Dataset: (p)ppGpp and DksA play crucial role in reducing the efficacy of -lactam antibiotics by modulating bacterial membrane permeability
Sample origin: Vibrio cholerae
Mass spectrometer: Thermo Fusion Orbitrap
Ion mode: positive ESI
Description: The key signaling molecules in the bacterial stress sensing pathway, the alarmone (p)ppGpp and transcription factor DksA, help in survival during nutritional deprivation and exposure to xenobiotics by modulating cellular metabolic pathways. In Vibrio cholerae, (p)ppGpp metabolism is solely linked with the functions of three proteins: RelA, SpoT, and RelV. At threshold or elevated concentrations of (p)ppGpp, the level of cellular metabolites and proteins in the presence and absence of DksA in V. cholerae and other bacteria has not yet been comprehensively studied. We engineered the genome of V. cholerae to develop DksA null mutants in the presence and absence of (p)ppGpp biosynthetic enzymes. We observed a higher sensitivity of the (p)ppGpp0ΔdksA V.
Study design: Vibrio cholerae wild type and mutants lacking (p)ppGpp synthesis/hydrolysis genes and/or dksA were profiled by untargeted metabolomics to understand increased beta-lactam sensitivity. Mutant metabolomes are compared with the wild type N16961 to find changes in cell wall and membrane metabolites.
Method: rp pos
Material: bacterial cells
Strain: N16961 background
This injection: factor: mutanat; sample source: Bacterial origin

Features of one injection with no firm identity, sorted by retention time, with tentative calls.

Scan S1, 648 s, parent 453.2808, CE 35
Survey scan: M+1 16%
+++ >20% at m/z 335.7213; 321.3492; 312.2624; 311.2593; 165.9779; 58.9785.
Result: Ion formula C21H43NO7P+; adduct and structure open. The selected precursor is its M+1 isotope peak.

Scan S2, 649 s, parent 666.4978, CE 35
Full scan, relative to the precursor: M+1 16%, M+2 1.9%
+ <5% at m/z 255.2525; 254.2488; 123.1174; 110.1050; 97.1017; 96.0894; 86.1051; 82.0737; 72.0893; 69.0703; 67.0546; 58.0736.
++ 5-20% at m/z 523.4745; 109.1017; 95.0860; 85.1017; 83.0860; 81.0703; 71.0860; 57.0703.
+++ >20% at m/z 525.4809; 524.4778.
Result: Ion formula probably C35H71NO8P+. Likely class: Glycerophospholipids. The selected precursor is its M+2 isotope peak. Estimated probability 0.86.

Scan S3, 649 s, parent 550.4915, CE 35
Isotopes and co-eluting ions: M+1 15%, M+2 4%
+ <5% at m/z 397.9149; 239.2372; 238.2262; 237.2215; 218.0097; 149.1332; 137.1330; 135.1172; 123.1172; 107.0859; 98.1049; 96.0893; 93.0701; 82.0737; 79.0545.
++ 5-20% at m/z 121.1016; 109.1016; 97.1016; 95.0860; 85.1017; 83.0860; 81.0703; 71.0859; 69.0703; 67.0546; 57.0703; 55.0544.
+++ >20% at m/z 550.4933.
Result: Ion formula probably C35H65O4+.

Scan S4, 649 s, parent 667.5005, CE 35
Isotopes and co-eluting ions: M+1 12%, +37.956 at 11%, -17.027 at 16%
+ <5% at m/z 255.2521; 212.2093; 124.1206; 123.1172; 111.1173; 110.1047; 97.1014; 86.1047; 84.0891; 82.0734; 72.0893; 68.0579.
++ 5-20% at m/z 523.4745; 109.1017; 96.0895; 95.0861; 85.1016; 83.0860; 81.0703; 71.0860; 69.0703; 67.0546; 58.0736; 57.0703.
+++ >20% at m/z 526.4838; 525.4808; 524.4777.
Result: Ion formula probably C34H72N2O8P+. Another ion of the same compound would help confirm this. Estimated probability 0.80.
Annotated peaks: 57.0703 C4H9+ | 67.0546 C5H7+ | 69.0703 C5H9+ | 71.0860 C5H11+ | 81.0703 C6H9+ | 83.0860 C6H11+ | 85.1016 C6H13+ | 95.0861 C7H11+ | 97.1014 C7H13+ | 109.1017 C8H13+ | 523.4745 C33H63O4+ | 526.4838 C32H64NO4+

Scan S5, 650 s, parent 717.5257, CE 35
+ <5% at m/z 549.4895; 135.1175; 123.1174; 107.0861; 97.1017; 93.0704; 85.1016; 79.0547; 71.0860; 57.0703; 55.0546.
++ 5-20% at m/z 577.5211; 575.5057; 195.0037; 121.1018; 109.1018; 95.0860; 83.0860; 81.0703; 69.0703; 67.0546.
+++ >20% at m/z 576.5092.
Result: Ion formula C39H75NO8P+; adduct and structure open. The selected precursor is its M+1 isotope peak.

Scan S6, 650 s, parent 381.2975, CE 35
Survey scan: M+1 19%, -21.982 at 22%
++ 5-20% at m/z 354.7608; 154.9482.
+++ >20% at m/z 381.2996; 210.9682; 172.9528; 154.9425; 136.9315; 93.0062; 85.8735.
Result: Ion formula C21H42NaO4+; adduct and structure open. Another ion of the same compound would help confirm this. Some main peaks are unassigned, so the spectrum may be mixed.

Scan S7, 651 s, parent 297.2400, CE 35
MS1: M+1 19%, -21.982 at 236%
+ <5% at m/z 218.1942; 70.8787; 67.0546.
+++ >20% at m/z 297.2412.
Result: Ion formula C16H34NaO3+; adduct and structure open. Another ion of the same compound would help confirm this.

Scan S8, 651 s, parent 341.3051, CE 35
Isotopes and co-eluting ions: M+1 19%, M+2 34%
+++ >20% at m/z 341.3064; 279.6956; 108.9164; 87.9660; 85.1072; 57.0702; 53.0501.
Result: Ion formula probably C21H41O3+.

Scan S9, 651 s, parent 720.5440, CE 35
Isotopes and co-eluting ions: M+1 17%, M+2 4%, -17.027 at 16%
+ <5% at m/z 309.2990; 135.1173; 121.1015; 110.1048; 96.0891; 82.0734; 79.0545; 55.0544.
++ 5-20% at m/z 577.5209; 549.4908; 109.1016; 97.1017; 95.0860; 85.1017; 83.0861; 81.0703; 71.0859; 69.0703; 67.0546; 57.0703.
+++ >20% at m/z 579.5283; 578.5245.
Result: Precursor loses C2H8NO4P to 579.5283. Small ions: 109.1016 C8H13+, 97.1017 C7H13+, 95.0860 C7H11+, 85.1017 C6H13+, 83.0861 C6H11+, 81.0703 C6H9+, 71.0859 C5H11+, 69.0703 C5H9+, 67.0546 C5H7+, 57.0703 C4H9+.

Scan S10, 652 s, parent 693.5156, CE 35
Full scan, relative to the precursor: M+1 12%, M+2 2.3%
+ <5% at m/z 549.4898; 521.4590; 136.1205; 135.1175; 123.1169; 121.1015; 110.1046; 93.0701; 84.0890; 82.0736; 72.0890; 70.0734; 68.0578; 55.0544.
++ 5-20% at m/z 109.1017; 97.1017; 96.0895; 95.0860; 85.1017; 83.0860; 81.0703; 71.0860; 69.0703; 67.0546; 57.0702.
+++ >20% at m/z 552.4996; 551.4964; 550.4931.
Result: Ion formula probably C36H74N2O8P+. Another ion of the same compound would help confirm this. Estimated probability 0.56.
Annotated peaks: 57.0702 C4H9+ | 67.0546 C5H7+ | 69.0703 C5H9+ | 71.0860 C5H11+ | 81.0703 C6H9+ | 83.0860 C6H11+ | 85.1017 C6H13+ | 95.0860 C7H11+ | 97.1017 C7H13+ | 109.1017 C8H13+ | 121.1015 C9H13+ | 521.4590 C33H61O4+ | 549.4898 C35H65O4+ | 552.4996 C34H66NO4+

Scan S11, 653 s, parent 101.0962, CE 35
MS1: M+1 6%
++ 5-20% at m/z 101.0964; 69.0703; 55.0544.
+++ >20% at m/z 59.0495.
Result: C6H13O+; most likely C6H12O as [M+H]+. No structure assigned. Likely class: Organooxygen compounds. Estimated probability 0.86.
Chance of each structure for C6H12O [M+H]+: 30% Methyl isobutyl ketone, CC(=O)CC(C)C | 21% 1-methoxypent-1-ene, CCCC=COC | 7% 1-methoxy-3-methylbut-1-ene, COC=CC(C)C | 42% something else
Annotated peaks: 55.0544 C4H7+ loss of C2H6O | 59.0495 C3H7O+ loss of C3H6 | 69.0703 C5H9+ loss of CH4O | 101.0964 precursor

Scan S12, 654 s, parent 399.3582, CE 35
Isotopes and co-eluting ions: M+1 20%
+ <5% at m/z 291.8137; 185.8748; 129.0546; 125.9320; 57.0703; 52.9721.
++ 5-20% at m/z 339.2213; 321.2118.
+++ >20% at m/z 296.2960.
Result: C23H47N2O3+; most likely C23H46N2O3 as [M+H]+. No structure assigned. Estimated probability 0.75.
Chance of each structure for C23H46N2O3 [M+H]+: 30% pendecamaine, CCCCCCCCCCCCCCCC(=O)NCCC[N+](C)(C)CC(=O)[O-] | 70% something else
Annotated peaks: 57.0703 C4H9+ | 296.2960 C19H38NO+

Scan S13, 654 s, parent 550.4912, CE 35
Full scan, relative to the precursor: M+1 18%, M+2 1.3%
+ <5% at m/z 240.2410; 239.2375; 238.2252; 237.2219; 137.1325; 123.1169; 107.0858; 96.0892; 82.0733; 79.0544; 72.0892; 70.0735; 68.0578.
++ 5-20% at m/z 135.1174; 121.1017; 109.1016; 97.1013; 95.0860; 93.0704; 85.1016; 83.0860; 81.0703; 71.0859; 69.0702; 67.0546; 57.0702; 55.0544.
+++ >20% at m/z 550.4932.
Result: Ion formula probably C35H65O4+.

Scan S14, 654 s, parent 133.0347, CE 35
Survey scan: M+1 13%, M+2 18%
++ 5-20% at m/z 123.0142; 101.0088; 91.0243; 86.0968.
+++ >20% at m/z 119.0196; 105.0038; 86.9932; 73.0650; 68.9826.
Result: Likely magnesium adduct ion: MgC3H9O4+. Estimated probability 0.97.

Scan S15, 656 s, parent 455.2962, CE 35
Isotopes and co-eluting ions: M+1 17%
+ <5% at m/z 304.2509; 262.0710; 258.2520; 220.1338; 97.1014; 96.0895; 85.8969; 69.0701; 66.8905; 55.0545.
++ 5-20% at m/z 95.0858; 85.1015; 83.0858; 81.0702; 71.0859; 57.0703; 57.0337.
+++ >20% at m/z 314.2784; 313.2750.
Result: Ion formula C21H45NO7P+; adduct and structure open. The selected precursor is its M+1 isotope peak.

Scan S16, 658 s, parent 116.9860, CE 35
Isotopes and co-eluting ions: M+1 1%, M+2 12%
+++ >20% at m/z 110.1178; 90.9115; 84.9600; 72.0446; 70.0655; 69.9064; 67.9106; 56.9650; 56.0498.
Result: Likely inorganic or metal-containing ion. A better scan would help confirm this. Estimated probability 0.78.

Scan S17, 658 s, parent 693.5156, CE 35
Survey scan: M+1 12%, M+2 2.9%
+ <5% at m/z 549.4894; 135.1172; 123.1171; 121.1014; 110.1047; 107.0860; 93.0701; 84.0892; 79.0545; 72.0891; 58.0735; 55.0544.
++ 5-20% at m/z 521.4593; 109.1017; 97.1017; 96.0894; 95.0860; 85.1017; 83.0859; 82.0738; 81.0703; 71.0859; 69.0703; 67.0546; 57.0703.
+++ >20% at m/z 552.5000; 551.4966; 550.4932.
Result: Precursor loses C2H8NO4P to 552.5000. Small ions: 109.1017 C8H13+, 97.1017 C7H13+, 95.0860 C7H11+, 85.1017 C6H13+, 83.0859 C6H11+, 81.0703 C6H9+, 71.0859 C5H11+, 69.0703 C5H9+, 67.0546 C5H7+, 57.0703 C4H9+.

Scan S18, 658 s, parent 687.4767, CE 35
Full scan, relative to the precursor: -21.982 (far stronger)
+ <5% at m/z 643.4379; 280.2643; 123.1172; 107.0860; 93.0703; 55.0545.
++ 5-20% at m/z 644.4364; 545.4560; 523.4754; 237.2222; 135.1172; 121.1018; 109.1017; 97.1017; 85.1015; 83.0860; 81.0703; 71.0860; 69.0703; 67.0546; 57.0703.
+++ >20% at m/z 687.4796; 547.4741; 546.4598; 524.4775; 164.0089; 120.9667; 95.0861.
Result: Likely the lipid PE 30:0 (C35H70NO8P, [M+Na]+). The selected precursor is its M+1 isotope peak. Estimated probability 0.90.

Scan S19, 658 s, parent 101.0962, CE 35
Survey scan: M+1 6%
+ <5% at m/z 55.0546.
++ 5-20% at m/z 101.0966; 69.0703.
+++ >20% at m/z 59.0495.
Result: C6H13O+; most likely C6H12O as [M+H]+. No structure assigned. Likely class: Organooxygen compounds. Estimated probability 0.86.
Chance of each structure for C6H12O [M+H]+: 30% Methyl isobutyl ketone, CC(=O)CC(C)C | 21% 1-methoxypent-1-ene, CCCC=COC | 7% 1-methoxy-3-methylbut-1-ene, COC=CC(C)C | 42% something else
Annotated peaks: 55.0546 C4H7+ loss of C2H6O | 59.0495 C3H7O+ loss of C3H6 | 69.0703 C5H9+ loss of CH4O | 101.0966 precursor
